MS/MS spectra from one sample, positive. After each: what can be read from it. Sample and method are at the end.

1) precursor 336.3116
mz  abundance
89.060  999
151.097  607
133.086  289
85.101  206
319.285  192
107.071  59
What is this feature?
Neutral losses: NH3 to 319.285. Assigned ions: 319.285 C18H39O4+, 151.097 C6H15O4+, 107.071 C4H11O3+, 85.101 C6H13+. [M+NH4]+ of C18H38O4; probably Triethylene Glycol Monododecyl Ether, CCCCCCCCCCCCOCCOCCOCCO or a near isomer. Class: Organooxygen compounds. Observed at 11.0 min.
Chance of each structure for C18H38O4 [M+NH4]+: Triethylene Glycol Monododecyl Ether, CCCCCCCCCCCCOCCOCCOCCO, p=0.72; 2-[2-[2-(10-methylundecoxy)ethoxy]ethoxy]ethanol, CC(C)CCCCCCCCCOCCOCCOCCO, p=0.06; 2-[2-[2-(3-methylundecoxy)ethoxy]ethoxy]ethanol, CCCCCCCCC(C)CCOCCOCCOCCO, p=0.05; 2-[2-[2-(9-methylundecoxy)ethoxy]ethoxy]ethanol, CCC(C)CCCCCCCCOCCOCCOCCO, p=0.04; 2-[2-[2-(5-methylundecoxy)ethoxy]ethoxy]ethanol, CCCCCCC(C)CCCCOCCOCCOCCO, p=0.03; something else, p=0.10

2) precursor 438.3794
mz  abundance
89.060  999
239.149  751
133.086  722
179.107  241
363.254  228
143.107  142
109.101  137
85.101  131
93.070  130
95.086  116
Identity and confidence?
Assigned ions: 239.149 C10H23O6+, 179.107 C11H15O2+, 143.107 C8H15O2+. Ion formula probably C23H52NO6+. Class: Organooxygen compounds. Observed at 11.1 min.
Chance of each structure for C23H48O6 [M+NH4]+: 2-[2-[2-[2-(2-tridecoxyethoxy)ethoxy]ethoxy]ethoxy]ethanol, CCCCCCCCCCCCCOCCOCCOCCOCCOCCO, p=0.32; something else, p=0.68

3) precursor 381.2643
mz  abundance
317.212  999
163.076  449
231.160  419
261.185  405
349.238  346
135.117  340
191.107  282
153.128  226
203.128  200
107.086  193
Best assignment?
Neutral losses: CH4O to 349.238. Peaks explained: 317.212 C20H29O3+, 261.185 C17H25O2+, 231.160 C12H23O4+, 163.076 C10H11O2+. Ion C22H37O5+, likely [M+H]+ of C22H36O5; structure open. Observed at 11.0 min.

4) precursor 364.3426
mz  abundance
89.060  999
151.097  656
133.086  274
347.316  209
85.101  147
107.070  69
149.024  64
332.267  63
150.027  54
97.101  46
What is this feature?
Neutral losses: NH3 to 347.316. Main product ions: 347.316 C20H43O4+, 151.097 C6H15O4+, 107.070 C4H11O3+, 97.101 C7H13+, 85.101 C6H13+. Tentatively 2-[2-(2-tetradecoxyethoxy)ethoxy]ethanol, CCCCCCCCCCCCCCOCCOCCOCCO or a related isomer (C20H42O4, [M+NH4]+). Class: Organooxygen compounds. Observed at 11.4 min.
Chance of each structure for C20H42O4 [M+NH4]+: 2-[2-(2-tetradecoxyethoxy)ethoxy]ethanol, CCCCCCCCCCCCCCOCCOCCOCCO, p=0.61; something else, p=0.39

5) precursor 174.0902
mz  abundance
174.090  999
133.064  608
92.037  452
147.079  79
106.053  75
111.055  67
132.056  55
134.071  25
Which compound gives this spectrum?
Neutral losses: HCN to 147.079. Fragments with one fitting formula: 132.056 C7H6N3+. Observed at 11.5 min.

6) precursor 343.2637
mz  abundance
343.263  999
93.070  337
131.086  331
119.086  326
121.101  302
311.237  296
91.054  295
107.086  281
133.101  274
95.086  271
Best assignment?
Neutral losses: CH4O to 311.237. Peaks explained: 131.086 C10H11+, 119.086 C9H11+, 93.070 C7H9+. Probably FA 22:6 methyl ester, C23H34O2, as [M+H]+. Observed at 11.4 min.

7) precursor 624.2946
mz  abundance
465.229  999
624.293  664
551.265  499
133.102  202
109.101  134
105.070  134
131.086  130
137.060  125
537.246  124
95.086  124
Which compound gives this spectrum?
Fragments with one fitting formula: 133.102 C10H13+, 109.101 C8H13+, 105.070 C8H9+. Observed at 11.0 min.

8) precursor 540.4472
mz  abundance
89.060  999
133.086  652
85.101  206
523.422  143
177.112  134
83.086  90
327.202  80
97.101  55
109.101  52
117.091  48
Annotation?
Fragment formulas: 523.422 C28H59O8+, 327.202 C14H31O8+, 109.101 C8H13+, 97.101 C7H13+, 85.101 C6H13+, 83.086 C6H11+. Tentatively CCCCCCCCCCCCCCOCCOCCOCCOCCOCCOCCOCCO or a related isomer (C28H58O8, [M+NH4]+). Class: Organooxygen compounds. Observed at 11.4 min.
Chance of each structure for C28H58O8 [M+NH4]+: CCCCCCCCCCCCCCOCCOCCOCCOCCOCCOCCOCCO, p=0.51; something else, p=0.49

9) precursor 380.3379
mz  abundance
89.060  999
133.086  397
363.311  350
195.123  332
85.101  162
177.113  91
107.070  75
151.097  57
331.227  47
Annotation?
Neutral losses: NH3 to 363.311. Assigned ions: 363.311 C20H43O5+, 195.123 C8H19O5+, 107.070 C4H11O3+, 85.101 C6H13+. [M+NH4]+ of C20H42O5; probably 3,6,9,12-Tetraoxatetracosan-1-ol, CCCCCCCCCCCCOCCOCCOCCOCCO or a near isomer. Class: Organooxygen compounds. Observed at 10.9 min.
Chance of each structure for C20H42O5 [M+NH4]+: 3,6,9,12-Tetraoxatetracosan-1-ol, CCCCCCCCCCCCOCCOCCOCCOCCO, p=0.83; 2-[2-[2-[2-(3-methylundecoxy)ethoxy]ethoxy]ethoxy]ethanol, CCCCCCCCC(C)CCOCCOCCOCCOCCO, p=0.06; something else, p=0.11

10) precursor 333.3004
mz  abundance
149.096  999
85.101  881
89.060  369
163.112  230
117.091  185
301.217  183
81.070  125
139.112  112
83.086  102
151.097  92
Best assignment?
Peaks explained: 117.091 C6H13O2+, 85.101 C6H13+. Ion C19H41O4+, likely [M+H]+ of C19H40O4; structure open. Observed at 11.2 min.

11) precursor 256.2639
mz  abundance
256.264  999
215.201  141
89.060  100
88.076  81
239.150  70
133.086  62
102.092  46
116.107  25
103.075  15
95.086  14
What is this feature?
Fragment formulas: 116.107 C6H14NO+, 102.092 C5H12NO+, 88.076 C4H10NO+. Ion formula probably C16H34NO+. Observed at 11.3 min.

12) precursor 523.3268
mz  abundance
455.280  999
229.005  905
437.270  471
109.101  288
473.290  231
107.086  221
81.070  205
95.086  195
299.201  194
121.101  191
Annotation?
Composition C29H47O8+; not identified further. A better scan would help confirm this. Observed at 11.1 min.

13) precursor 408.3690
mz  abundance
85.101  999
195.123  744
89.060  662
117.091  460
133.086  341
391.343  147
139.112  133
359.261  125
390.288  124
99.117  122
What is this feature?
Neutral losses: NH3 to 391.343. Main product ions: 195.123 C8H19O5+, 85.101 C6H13+. Tentatively 2-[2-[2-(2-tetradecoxyethoxy)ethoxy]ethoxy]ethanol, CCCCCCCCCCCCCCOCCOCCOCCOCCO or a related isomer (C22H46O5, [M+NH4]+). Class: Organooxygen compounds. Observed at 11.4 min.
Chance of each structure for C22H46O5 [M+NH4]+: CCCCCCCCCCOCC(C)OCC(C)OCC(C)OCC(C)O, p=0.25; 2-[2-[2-(2-tetradecoxyethoxy)ethoxy]ethoxy]ethanol, CCCCCCCCCCCCCCOCCOCCOCCOCCO, p=0.14; 1-[2-[2-[2-(2-butoxyethoxy)ethoxy]ethoxy]ethoxy]decane, CCCCCCCCCCOCCOCCOCCOCCOCCCC, p=0.10; something else, p=0.51

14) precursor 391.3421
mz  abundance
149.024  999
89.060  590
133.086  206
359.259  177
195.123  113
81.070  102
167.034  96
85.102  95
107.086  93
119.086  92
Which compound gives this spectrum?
Fragment formulas: 195.123 C8H19O5+, 85.102 C6H13+, 81.070 C6H9+. Ion C22H47O5+, likely [M+H]+ of C22H46O5; structure open. Observed at 11.4 min.

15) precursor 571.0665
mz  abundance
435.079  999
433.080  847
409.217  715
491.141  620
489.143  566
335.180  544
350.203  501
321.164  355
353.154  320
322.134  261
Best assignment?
No annotation. Observed at 11.2 min.

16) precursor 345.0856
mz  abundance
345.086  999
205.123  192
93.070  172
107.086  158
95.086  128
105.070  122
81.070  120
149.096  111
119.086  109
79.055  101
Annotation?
Fragments with one fitting formula: 107.086 C8H11+, 95.086 C7H11+, 93.070 C7H9+. Observed at 11.0 min.

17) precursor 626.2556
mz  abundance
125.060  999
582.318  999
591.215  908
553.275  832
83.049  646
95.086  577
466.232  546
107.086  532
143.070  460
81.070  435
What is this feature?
Reads as siloxane background ion. A better scan would help confirm this. Observed at 11.1 min.

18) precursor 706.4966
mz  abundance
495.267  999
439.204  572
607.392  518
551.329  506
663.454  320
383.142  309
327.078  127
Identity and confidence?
Formula candidates: C44H69NO4P+ (score 0.23, explains 86%). Observed at 11.5 min.

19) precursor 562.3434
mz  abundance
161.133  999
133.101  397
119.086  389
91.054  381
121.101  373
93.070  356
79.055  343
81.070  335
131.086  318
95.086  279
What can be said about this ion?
Fragments with one fitting formula: 161.133 C12H17+, 133.101 C10H13+, 119.086 C9H11+. Formula candidates: C24H52NO13+ (score 0.35, explains 100%); C37H44N3O2+ (score 0.12, explains 96%). Observed at 11.3 min.

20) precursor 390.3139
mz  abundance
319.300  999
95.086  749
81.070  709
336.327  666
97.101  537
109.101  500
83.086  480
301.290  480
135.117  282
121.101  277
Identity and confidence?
Fragments with one fitting formula: 97.101 C7H13+, 95.086 C7H11+, 81.070 C6H9+. Observed at 11.1 min.

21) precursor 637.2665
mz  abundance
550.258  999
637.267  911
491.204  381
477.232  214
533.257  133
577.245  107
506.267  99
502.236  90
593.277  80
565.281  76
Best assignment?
Neutral losses: C2H4O2 to 577.245. Formula candidates: C36H37N4O7+ (score 0.18, explains 94%). Observed at 11.5 min.

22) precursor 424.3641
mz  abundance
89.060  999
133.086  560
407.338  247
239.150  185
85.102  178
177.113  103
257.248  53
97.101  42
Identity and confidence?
Neutral losses: NH3 to 407.338. Fragment formulas: 407.338 C22H47O6+, 239.150 C10H23O6+, 97.101 C7H13+, 85.102 C6H13+. [M+NH4]+ of C22H46O6; probably Laureth-5, CCCCCCCCCCCCOCCOCCOCCOCCOCCO or a near isomer. Class: Organooxygen compounds. Observed at 10.9 min.
Chance of each structure for C22H46O6 [M+NH4]+: Laureth-5, CCCCCCCCCCCCOCCOCCOCCOCCOCCO, p=0.82; something else, p=0.18

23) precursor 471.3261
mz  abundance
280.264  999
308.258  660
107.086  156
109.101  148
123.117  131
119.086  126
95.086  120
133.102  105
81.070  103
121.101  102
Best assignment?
Fragments with one fitting formula: 123.117 C9H15+, 109.101 C8H13+, 107.086 C8H11+. Formula candidates: C25H47N2O4S+ (score 0.26, explains 100%). Observed at 11.2 min.

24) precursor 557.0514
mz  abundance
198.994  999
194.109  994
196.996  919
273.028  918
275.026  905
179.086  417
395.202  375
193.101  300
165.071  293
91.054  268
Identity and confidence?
Fragments with one fitting formula: 165.071 C13H9+, 91.054 C7H7+. Observed at 11.3 min.

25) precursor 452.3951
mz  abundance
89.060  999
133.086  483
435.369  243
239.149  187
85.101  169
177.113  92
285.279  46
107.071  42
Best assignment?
Neutral losses: NH3 to 435.369. Fragment formulas: 435.369 C24H51O6+, 239.149 C10H23O6+. [M+NH4]+ of C24H50O6; probably CCCCCCCCCCCCCCOCCOCCOCCOCCOCCO or a near isomer. Class: Organooxygen compounds. Observed at 11.4 min.
Chance of each structure for C24H50O6 [M+NH4]+: CCCCCCCCCCCCCCOCCOCCOCCOCCOCCO, p=0.73; something else, p=0.27

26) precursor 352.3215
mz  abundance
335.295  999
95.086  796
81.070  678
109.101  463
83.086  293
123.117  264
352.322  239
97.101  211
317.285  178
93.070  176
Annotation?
Neutral losses: NH3 to 335.295, H2O + NH3 to 317.285. Fragments: 335.295 C22H39O2+, 123.117 C9H15+, 109.101 C8H13+, 95.086 C7H11+, 83.086 C6H11+, 81.070 C6H9+. A weak lead: FA 22:3, C22H38O2, [M+NH4]+. Observed at 11.1 min.

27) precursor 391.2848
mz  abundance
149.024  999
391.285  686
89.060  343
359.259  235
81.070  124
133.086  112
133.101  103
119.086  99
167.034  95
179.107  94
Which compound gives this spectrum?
Neutral losses: CH4O to 359.259. Main product ions: 359.259 C23H35O3+, 149.024 C8H5O3+, 81.070 C6H9+. Ion C24H39O4+, likely [M+H]+ of C24H38O4; structure open. Observed at 11.4 min.

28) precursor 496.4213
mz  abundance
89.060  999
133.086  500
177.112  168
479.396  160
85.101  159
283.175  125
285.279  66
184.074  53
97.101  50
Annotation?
Neutral losses: NH3 to 479.396. Fragments: 479.396 C26H55O7+, 283.175 C12H27O7+, 97.101 C7H13+, 85.101 C6H13+. Tentatively 3,6,9,12,15,18-Hexaoxadotriacontan-1-ol, CCCCCCCCCCCCCCOCCOCCOCCOCCOCCOCCO or a related isomer (C26H54O7, [M+NH4]+). Class: Organooxygen compounds. Observed at 11.4 min.
Chance of each structure for C26H54O7 [M+NH4]+: 3,6,9,12,15,18-Hexaoxadotriacontan-1-ol, CCCCCCCCCCCCCCOCCOCCOCCOCCOCCOCCO, p=0.59; something else, p=0.41

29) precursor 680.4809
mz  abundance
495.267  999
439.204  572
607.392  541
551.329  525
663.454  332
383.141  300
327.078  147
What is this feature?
Neutral losses: NH3 to 663.454. Main product ions: 663.454 C42H64O4P+, 607.392 C38H56O4P+, 551.329 C34H48O4P+, 495.267 C30H40O4P+, 439.204 C26H32O4P+, 383.141 C22H24O4P+. [M+NH4]+ of C42H63O4P, probably Tris(2,4-di-tert-butylphenyl)phosphate, CC(C)(C)c1ccc(OP(=O)(Oc2ccc(C(C)(C)C)cc2C(C)(C)C)Oc2ccc(C(C)(C)C)cc2C(C)(C)C)c(C(C)(C)C)c1. Class: Organic phosphoric acids and derivatives. Observed at 11.4 min.
Chance of each structure for C42H63O4P [M+NH4]+: Tris(2,4-di-tert-butylphenyl)phosphate, CC(C)(C)c1ccc(OP(=O)(Oc2ccc(C(C)(C)C)cc2C(C)(C)C)Oc2ccc(C(C)(C)C)cc2C(C)(C)C)c(C(C)(C)C)c1, p=0.84; something else, p=0.16

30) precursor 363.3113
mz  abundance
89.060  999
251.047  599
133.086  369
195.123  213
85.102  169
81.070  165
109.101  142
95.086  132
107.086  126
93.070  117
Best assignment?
Fragment formulas: 195.123 C8H19O5+, 85.102 C6H13+. Tentatively 3,6,9,12-Tetraoxatetracosan-1-ol, CCCCCCCCCCCCOCCOCCOCCOCCO or a related isomer (C20H42O5, [M+H]+). Class: Organooxygen compounds. Observed at 11.0 min.
Chance of each structure for C20H42O5 [M+H]+: 3,6,9,12-Tetraoxatetracosan-1-ol, CCCCCCCCCCCCOCCOCCOCCOCCO, p=0.26; something else, p=0.74

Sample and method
Source given for the study: environmental samples
Acquired on: Q Exactive
Study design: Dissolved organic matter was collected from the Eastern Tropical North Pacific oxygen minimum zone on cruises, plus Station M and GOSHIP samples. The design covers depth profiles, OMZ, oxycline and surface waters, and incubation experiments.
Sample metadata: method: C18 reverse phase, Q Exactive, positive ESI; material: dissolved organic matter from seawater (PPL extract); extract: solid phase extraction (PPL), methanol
Data set: Lab ETNP 2017 and 2018
